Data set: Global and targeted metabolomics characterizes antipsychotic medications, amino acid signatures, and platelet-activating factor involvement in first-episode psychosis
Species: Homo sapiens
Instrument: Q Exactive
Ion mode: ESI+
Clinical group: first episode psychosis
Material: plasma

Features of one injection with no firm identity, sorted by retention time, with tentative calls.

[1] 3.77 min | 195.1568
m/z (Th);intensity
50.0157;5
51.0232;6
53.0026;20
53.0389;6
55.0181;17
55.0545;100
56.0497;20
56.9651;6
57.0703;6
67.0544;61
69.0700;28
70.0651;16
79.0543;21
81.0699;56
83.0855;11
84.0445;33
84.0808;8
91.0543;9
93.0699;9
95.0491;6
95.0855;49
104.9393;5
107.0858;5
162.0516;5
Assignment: Tentative composition C12H20NO+. What was isolated is the M+1 isotope of that ion. Estimated probability 0.59.

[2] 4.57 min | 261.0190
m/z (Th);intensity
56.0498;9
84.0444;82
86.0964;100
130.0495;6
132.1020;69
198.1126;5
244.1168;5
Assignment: Small ions: 130.0495 C5H8NO3+, 84.0444 C4H6NO+, 56.0498 C3H6N+. Often a marker: 84.0444 (glutamate or glutamine fragment); isomers are possible.

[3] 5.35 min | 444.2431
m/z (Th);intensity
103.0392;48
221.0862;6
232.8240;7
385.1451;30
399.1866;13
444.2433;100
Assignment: Precursor loses C2H7N to 399.1866. Small ions: 103.0392 C4H7O3+.

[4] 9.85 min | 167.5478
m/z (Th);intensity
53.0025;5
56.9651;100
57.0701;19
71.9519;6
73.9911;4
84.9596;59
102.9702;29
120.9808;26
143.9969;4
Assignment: Reads as inorganic or metal-containing ion. Estimated probability 0.80.

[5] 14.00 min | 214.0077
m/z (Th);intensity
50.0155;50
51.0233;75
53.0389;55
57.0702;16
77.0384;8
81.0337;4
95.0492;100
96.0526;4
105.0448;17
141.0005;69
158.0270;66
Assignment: Formula candidates: C9H9ClNOS+ (75% of fragment height); C8H9NO2PS+ (86% of fragment height).
